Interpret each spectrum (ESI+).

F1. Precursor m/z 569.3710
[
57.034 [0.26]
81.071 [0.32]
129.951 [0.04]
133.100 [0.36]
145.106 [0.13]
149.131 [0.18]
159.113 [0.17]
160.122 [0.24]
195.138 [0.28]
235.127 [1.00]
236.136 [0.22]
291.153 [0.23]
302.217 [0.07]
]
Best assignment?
Fragments with one fitting formula: 133.100 C10H13+, 81.071 C6H9+, 57.034 C3H5O+. RT 10.8 min.

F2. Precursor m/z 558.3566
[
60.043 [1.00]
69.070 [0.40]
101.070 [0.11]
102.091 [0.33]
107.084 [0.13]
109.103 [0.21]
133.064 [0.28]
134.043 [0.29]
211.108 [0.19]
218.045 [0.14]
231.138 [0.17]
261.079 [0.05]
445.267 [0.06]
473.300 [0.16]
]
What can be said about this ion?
Fragments with one fitting formula: 69.070 C5H9+, 60.043 C2H6NO+. RT 9.5 min.

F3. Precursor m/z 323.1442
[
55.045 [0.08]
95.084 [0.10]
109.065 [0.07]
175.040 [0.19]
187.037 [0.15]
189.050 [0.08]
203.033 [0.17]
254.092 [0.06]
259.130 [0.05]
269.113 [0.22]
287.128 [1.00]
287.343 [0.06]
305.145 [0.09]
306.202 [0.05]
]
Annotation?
Mass differences fit 3 H2O to 269.113. Fragments with one fitting formula: 109.065 C7H9O+. RT 7.8 min.

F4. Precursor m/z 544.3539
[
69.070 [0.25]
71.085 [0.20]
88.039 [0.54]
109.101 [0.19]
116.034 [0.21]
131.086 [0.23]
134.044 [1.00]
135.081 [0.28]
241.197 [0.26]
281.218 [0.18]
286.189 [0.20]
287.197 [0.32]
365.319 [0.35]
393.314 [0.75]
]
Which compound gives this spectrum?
Fragments with one fitting formula: 131.086 C10H11+, 116.034 C4H6NO3+, 109.101 C8H13+, 88.039 C3H6NO2+, 71.085 C5H11+, 69.070 C5H9+. RT 9.0 min.

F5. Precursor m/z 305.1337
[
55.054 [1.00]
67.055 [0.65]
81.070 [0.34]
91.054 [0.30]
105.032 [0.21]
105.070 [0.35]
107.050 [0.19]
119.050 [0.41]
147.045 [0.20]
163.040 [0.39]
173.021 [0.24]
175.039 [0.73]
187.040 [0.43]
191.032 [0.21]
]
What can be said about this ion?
Fragments with one fitting formula: 107.050 C7H7O+, 105.070 C8H9+, 91.054 C7H7+, 81.070 C6H9+, 67.055 C5H7+, 55.054 C4H7+. Commonly read as 91.054 (benzyl or tropylium), though other structures fit. RT 5.6 min.

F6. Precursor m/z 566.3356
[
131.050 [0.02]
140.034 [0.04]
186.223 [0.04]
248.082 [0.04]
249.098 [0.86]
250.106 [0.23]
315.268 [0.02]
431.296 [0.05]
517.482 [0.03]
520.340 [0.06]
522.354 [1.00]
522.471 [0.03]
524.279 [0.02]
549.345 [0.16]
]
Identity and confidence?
Candidate ion formulas, none certain: C27H54NO7P2+, score 0.29. RT 10.1 min.

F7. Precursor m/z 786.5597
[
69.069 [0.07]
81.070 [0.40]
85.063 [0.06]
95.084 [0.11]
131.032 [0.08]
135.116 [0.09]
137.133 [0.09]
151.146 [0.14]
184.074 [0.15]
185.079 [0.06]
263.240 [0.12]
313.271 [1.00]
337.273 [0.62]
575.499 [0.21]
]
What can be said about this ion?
Best ion formula, uncertain: C43H81NO9P+. A better scan would help confirm this. Confidence 0.72. RT 10.5 min.
Candidates for C43H80NO9P [M+H]+, with the chance of each: 0.11 CCCCCC=CCC=CCCCCCCCC(=O)OC(COC(=O)CCCCCCCCCCCCCCC)COP(=O)(O)OCCNC(=O)CCC; 0.89 other
Peaks: 575.499 C37H67O4+; 337.273 C21H37O3+; 313.271 C19H37O3+; 184.074 C12H10NO+; 137.133 C10H17+; 135.116 C10H15+; 81.070 C6H9+; 69.069 C5H9+

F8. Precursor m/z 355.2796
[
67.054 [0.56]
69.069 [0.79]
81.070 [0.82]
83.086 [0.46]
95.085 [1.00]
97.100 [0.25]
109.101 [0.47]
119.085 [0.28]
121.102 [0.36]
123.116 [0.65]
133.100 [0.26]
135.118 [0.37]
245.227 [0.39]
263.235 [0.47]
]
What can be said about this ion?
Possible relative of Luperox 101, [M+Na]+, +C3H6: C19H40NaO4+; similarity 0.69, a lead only. Fragments with one fitting formula: 135.118 C10H15+, 133.100 C10H13+, 123.116 C9H15+, 121.102 C9H13+, 119.085 C9H11+, 109.101 C8H13+, 97.100 C7H13+, 95.085 C7H11+, 83.086 C6H11+, 81.070 C6H9+, 69.069 C5H9+, 67.054 C5H7+. RT 8.3 min.

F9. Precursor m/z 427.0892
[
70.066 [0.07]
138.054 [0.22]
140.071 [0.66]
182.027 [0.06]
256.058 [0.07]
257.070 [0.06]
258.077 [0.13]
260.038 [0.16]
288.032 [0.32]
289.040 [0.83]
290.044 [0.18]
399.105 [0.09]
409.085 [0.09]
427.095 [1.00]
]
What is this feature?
Fragments with one fitting formula: 140.071 C7H10NO2+, 70.066 C4H8N+. RT 4.4 min.

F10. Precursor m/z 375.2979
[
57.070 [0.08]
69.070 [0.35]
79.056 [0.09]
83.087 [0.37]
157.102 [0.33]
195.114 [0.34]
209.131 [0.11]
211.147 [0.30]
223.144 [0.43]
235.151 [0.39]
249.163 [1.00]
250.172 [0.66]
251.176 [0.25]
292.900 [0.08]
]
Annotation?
Fragments with one fitting formula: 157.102 C12H13+, 69.070 C5H9+, 57.070 C4H9+. RT 10.0 min.

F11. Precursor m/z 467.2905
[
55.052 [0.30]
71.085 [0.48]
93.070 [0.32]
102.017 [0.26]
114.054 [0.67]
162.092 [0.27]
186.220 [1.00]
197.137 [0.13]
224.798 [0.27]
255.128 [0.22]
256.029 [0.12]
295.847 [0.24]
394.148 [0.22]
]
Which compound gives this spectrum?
Fragments with one fitting formula: 93.070 C7H9+, 71.085 C5H11+. RT 7.5 min.

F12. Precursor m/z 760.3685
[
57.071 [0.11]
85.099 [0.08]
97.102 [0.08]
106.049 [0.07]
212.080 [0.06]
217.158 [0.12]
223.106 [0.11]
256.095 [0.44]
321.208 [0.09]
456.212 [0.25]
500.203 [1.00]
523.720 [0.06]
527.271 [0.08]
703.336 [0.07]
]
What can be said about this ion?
Fragments with one fitting formula: 106.049 C3H8NO3+, 57.071 C4H9+. RT 7.9 min.

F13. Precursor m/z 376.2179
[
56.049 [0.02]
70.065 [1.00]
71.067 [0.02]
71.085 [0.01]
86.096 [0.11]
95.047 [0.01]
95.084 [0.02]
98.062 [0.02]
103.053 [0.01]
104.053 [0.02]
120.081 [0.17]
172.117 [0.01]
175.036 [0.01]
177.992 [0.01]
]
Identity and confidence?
Fragments with one fitting formula: 120.081 C8H10N+, 86.096 C5H12N+, 70.065 C4H8N+. Commonly read as 120.081 (phenylalanine immonium), 70.065 (proline immonium), though other structures fit. RT 3.3 min.

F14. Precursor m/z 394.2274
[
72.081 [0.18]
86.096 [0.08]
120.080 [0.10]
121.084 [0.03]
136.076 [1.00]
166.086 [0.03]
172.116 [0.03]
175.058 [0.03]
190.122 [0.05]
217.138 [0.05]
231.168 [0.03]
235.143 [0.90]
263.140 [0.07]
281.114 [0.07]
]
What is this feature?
Fragments with one fitting formula: 120.080 C8H10N+, 86.096 C5H12N+, 72.081 C4H10N+. RT 2.9 min.

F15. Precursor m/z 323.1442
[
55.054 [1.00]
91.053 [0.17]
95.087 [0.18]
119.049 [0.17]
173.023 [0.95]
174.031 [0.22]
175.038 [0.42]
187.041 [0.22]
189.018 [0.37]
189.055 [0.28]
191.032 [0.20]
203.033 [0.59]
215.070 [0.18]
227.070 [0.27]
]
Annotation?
Fragments with one fitting formula: 55.054 C4H7+. RT 6.6 min.

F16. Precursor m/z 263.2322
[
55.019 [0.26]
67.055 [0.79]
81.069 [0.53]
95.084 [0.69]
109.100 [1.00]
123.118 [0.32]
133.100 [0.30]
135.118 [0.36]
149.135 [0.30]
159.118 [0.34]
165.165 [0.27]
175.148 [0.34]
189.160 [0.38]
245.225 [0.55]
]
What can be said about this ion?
Fragments with one fitting formula: 55.019 C3H3O+. RT 8.2 min.

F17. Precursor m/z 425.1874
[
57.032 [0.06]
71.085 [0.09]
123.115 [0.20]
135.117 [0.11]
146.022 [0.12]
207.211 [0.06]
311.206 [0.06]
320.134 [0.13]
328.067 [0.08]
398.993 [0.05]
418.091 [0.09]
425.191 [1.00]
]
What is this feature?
Fragments with one fitting formula: 135.117 C10H15+, 71.085 C5H11+. RT 7.6 min.

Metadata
Organism or sample type: Penicillium atrosanguineum
MS platform: 6545 Q-TOF LC/MS
Preparation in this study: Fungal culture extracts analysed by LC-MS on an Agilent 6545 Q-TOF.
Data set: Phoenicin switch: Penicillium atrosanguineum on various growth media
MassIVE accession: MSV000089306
